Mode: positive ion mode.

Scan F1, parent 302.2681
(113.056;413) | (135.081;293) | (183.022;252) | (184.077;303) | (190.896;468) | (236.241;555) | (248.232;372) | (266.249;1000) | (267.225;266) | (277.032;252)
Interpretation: Mass differences fit 2 H2O to 266.249. Retention 4.6 min.

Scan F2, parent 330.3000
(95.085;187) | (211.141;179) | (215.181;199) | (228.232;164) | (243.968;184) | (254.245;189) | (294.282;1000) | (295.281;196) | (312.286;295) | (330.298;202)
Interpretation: Best ion formula, uncertain: C19H40NO3+. Retention 5.1 min.

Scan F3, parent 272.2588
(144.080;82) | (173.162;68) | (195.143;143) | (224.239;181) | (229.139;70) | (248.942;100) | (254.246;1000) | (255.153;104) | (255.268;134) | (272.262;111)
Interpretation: Best ion formula, uncertain: C16H34NO2+. This scan alone may not settle the call. Retention 4.9 min.
Candidates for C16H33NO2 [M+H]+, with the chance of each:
3-dehydrohexadecasphinganine, CCCCCCCCCCCCCC(=O)C(N)CO, p=0.07
9-hydroxyhexadecanamide, CCCCCCCC(O)CCCCCCCC(N)=O, p=0.05
not listed, p=0.88
Peak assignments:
254.246 = C16H32NO+ loss of H2O
224.239 = C15H30N+ loss of CH4O2

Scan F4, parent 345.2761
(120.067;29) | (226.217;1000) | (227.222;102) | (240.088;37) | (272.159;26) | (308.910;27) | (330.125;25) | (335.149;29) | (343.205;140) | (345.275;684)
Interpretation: Ion C18H37N2O4+, likely [M+H]+ of C18H36N2O4; structure open. Class: Carboxylic acids and derivatives. Retention 4.6 min.
Candidates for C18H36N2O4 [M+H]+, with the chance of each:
CCCCCCCCCCCC(=O)NCCN(CCO)CC(=O)O, p=0.51
not listed, p=0.49
Peak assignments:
345.275 = precursor
226.217 = C14H28NO+

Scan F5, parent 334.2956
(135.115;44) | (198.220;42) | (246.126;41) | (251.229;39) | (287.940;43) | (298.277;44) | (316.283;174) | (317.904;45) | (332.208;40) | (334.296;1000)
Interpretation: Best ion formula, uncertain: C18H40NO4+. This scan alone may not settle the call. Retention 4.8 min.

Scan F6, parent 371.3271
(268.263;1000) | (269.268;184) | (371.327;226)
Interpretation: Best ion formula, uncertain: C21H43N2O3+. Retention 5.2 min.
Peak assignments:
371.327 = precursor
268.263 = C17H34NO+

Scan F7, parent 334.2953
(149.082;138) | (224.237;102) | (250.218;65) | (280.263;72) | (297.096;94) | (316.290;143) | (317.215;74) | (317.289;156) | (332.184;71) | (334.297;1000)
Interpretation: Best ion formula, uncertain: C18H40NO4+. This scan alone may not settle the call. Retention 4.8 min.

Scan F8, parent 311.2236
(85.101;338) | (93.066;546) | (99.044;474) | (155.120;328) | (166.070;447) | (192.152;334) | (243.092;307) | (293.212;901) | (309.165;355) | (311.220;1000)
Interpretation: Mass differences fit H2O to 293.212. Low-mass fragments fit 85.101 C6H13+. Retention 4.5 min.

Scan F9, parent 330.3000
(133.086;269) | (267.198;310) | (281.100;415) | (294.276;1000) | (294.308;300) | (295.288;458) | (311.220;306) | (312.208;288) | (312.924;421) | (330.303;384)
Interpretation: Best ion formula, uncertain: C19H40NO3+. Some main peaks are unassigned, so the spectrum may be mixed. Retention 5.0 min.

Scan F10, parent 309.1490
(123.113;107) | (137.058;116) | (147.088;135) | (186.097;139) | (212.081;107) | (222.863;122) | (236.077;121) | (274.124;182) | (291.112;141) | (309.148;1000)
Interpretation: Best ion formula, uncertain: C20H21O3+. This scan alone may not settle the call. Retention 4.8 min.

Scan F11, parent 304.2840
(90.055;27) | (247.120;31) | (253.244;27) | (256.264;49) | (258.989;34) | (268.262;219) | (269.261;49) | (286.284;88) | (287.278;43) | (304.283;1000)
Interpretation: Best ion formula, uncertain: C17H38NO3+. This scan alone may not settle the call. Retention 5.0 min.

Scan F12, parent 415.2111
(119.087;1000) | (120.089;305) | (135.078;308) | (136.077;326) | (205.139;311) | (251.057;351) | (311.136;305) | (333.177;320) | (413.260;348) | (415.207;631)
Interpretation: Best ion formula, uncertain: C24H31O6+. This scan alone may not settle the call. Some main peaks are unassigned, so the spectrum may be mixed. Retention 5.2 min.

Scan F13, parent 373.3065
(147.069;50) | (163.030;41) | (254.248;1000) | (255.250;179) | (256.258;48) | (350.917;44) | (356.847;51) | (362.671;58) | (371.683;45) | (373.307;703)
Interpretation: [M+H]+ of C20H40N2O4; a weak lead is CCCCCCCCCCCCCC(=O)NCCN(CCO)CC(=O)O or something close to it. This scan alone may not settle the call. Retention 5.2 min.
Candidates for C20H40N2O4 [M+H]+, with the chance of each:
CCCCCCCCCCCCCC(=O)NCCN(CCO)CC(=O)O, p=0.55
not listed, p=0.45
Peak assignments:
373.307 = precursor
254.248 = C16H32NO+

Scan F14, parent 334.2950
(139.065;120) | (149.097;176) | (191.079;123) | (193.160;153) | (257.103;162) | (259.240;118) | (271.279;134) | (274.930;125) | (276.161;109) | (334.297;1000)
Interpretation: Best ion formula, uncertain: C18H40NO4+. This scan alone may not settle the call. Retention 5.0 min.

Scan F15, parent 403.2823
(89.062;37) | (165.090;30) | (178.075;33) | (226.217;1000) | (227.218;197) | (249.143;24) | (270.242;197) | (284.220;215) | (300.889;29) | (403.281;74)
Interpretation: Ion C20H39N2O6+, likely [M+H]+ of C20H38N2O6; structure open. Retention 4.5 min.
Candidates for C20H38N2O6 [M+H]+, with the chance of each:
CCCCCCCCCCCC(=O)N(CCO)CCN(CC(=O)O)CC(=O)O, p=0.28
CCCCCCCCCCCC(=O)NCCN(CCOCC(=O)O)CC(=O)O, p=0.08
not listed, p=0.64
Peak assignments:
403.281 = precursor
284.220 = C16H30NO3+
270.242 = C16H32NO2+
226.217 = C14H28NO+

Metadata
Sample origin: Homo sapiens
Mass spectrometer: maXis
Clinical group: healthy
Method: C18 reverse phase, ESI positive, maXis
Extract: ethanol-water 1:1
Material: facial skin swab
Project: Shiseido skin samples
Tags: skin, beauty products
